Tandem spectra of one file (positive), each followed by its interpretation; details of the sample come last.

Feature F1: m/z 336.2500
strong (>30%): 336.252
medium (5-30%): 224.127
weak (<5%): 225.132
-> The ion is C20H34NO3+. Estimated probability 0.99. Elutes at 7.4 min.
Peak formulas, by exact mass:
- 224.127 C12H18NO3+
- 336.252 precursor

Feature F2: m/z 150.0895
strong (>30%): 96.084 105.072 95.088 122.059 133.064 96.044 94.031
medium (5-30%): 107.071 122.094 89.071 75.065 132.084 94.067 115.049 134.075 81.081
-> Mass differences fit CO to 122.094, C2H4 to 122.059. Elutes at 6.4 min.

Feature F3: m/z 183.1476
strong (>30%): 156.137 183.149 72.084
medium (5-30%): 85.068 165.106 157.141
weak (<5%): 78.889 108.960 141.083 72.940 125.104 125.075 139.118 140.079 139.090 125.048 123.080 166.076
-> Likely formula C10H18N2O ([M+H]+, ion C10H19N2O+). A better scan would help confirm this. Estimated probability 0.84. Elutes at 8.0 min.
Peak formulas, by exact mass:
- 156.137 C9H18NO+ loss of HCN
- 183.149 precursor

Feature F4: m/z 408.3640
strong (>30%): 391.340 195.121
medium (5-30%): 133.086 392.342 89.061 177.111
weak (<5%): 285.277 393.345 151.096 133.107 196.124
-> [M+NH4]+ of C22H46O5; a weak lead is 2-[2-[2-(2-tetradecoxyethoxy)ethoxy]ethoxy]ethanol, CCCCCCCCCCCCCCOCCOCCOCCOCCO or something close to it. Estimated probability 0.62. Elutes at 8.1 min.
Peak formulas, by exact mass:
- 195.121 C8H19O5+
- 391.340 C22H47O5+ loss of NH3
Structure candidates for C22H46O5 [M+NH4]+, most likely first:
- 2-[2-[2-(2-tetradecoxyethoxy)ethoxy]ethoxy]ethanol, CCCCCCCCCCCCCCOCCOCCOCCOCCO, p=0.62
- not listed, p=0.38

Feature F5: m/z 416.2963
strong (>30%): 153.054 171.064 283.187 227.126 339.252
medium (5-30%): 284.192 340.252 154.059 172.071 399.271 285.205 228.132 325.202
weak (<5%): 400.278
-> Likely formula C22H38O6 ([M+NH4]+, ion C22H42NO6+). Estimated probability 0.80. Elutes at 8.3 min.
Peak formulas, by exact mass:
- 153.054 C8H9O3+
- 171.064 C8H11O4+
- 227.126 C12H19O4+
- 283.187 C16H27O4+
- 285.205 C16H29O4+
- 339.252 C20H35O4+ loss of C2H7NO2
- 399.271 C22H39O6+ loss of NH3

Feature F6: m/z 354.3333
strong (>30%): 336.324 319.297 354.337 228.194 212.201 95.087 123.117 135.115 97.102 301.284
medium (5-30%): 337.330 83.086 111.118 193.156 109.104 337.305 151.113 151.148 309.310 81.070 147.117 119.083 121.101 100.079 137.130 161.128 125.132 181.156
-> Ion formula probably C22H44NO2+. Estimated probability 0.66. Elutes at 8.0 min.
Peak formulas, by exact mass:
- 81.070 C6H9+
- 83.086 C6H11+
- 95.087 C7H11+
- 97.102 C7H13+
- 111.118 C8H15+
- 121.101 C9H13+
- 123.117 C9H15+
- 125.132 C9H17+
- 135.115 C10H15+
- 137.130 C10H17+
- 147.117 C11H15+
- 151.113 C10H15O+
- 151.148 C11H19+
- 181.156 C12H21O+
- 193.156 C13H21O+
- 212.201 C13H26NO+
- 228.194 C13H26NO2+
- 319.297 C22H39O+ loss of H2O + NH3
- 336.324 C22H42NO+ loss of H2O
- 354.337 precursor

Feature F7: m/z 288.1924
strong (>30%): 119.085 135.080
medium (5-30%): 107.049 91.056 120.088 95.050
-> Ion formula probably C18H26NO2+. Estimated probability 0.51. Elutes at 6.3 min.
Peak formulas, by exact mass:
- 95.050 C6H7O+
- 107.049 C7H7O+
- 119.085 C9H11+
- 135.080 C9H11O+
Structure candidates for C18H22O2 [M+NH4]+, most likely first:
- Dicumyl peroxide, CC(C)(OOC(C)(C)c1ccccc1)c1ccccc1, p=0.14
- not listed, p=0.86

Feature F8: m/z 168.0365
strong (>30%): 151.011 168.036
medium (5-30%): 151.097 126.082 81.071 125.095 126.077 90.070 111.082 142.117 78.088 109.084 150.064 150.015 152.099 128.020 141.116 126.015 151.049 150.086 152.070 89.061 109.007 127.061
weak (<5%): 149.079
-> No confident match or formula. Elutes at 7.9 min.

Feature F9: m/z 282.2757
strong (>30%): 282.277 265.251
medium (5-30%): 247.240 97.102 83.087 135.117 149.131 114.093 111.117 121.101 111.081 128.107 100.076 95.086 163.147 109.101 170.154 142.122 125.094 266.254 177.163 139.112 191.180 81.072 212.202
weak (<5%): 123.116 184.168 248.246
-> Tentatively the lipid FA 18:1 amide (C18H35NO, [M+H]+). Estimated probability 0.69. Elutes at 7.5 min.
Peak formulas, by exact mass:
- 83.087 C6H11+
- 95.086 C7H11+
- 97.102 C7H13+
- 100.076 C5H10NO+
- 109.101 C8H13+
- 111.081 C7H11O+
- 111.117 C8H15+
- 114.093 C6H12NO+
- 121.101 C9H13+
- 123.116 C9H15+
- 125.094 C8H13O+
- 128.107 C7H14NO+
- 135.117 C10H15+
- 139.112 C9H15O+
- 142.122 C8H16NO+
- 149.131 C11H17+
- 170.154 C10H20NO+
- 184.168 C11H22NO+ loss of C7H14
- 212.202 C13H26NO+ loss of C5H10
- 247.240 C18H31+ loss of H2O + NH3
- 265.251 C18H33O+ loss of NH3
- 282.277 precursor

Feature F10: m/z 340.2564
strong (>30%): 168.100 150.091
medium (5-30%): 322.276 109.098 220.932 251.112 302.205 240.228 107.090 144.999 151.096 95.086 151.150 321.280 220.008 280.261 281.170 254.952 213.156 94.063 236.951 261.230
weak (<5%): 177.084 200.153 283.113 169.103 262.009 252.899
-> By mass alone: 151.150 C11H19+, 95.086 C7H11+. Elutes at 6.4 min.

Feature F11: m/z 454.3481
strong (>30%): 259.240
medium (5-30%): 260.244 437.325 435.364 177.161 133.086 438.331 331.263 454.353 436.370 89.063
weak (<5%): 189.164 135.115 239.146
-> Likely formula C26H44O5 ([M+NH4]+, ion C26H48NO5+). Estimated probability 0.82. Elutes at 8.1 min.
Peak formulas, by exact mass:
- 189.164 C14H21+
- 259.240 C19H31+
- 437.325 C26H45O5+ loss of NH3
- 454.353 precursor
Structure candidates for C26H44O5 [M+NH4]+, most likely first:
- CC(C)C1=CC2CCC3C(C)(C(=O)OCCOCCOCCO)CCCC3(C)C2CC1 (in silico), p=0.10
- not listed, p=0.90

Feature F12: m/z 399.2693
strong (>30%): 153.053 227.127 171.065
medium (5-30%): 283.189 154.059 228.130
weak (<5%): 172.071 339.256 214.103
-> Ion formula probably C22H39O6+. Another ion of the same compound would help confirm this. Estimated probability 0.66. Elutes at 8.2 min.
Peak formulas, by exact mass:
- 153.053 C8H9O3+
- 171.065 C8H11O4+
- 227.127 C12H19O4+
- 283.189 C16H27O4+
- 339.256 C20H35O4+ loss of C2H4O2

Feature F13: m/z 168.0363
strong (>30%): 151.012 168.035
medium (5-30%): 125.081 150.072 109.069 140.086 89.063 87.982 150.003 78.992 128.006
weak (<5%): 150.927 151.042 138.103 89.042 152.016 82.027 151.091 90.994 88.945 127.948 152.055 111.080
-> Tentative formulas, best first: C4H7N3NaO3+, score 0.12. Elutes at 8.3 min.

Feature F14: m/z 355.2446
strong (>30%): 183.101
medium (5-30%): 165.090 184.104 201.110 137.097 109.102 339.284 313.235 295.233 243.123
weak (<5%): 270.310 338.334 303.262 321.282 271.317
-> Tentative formulas, best first: C20H35O5+, score 0.12. By mass alone: 109.102 C8H13+. Elutes at 6.4 min.

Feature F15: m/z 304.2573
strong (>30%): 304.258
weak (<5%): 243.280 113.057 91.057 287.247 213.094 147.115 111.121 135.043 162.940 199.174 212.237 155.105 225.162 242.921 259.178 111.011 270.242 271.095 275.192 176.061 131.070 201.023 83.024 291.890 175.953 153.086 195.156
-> Ion formula probably C18H35NNaO+. Another ion of the same compound would help confirm this. Elutes at 7.5 min.

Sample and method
Sample origin: Euphorbia fiherenensis
MS platform: Maxis II q-TOF
Preparation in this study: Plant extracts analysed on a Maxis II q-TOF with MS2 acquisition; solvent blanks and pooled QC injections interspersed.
This injection: material: trunk
Dataset: Various plant parts
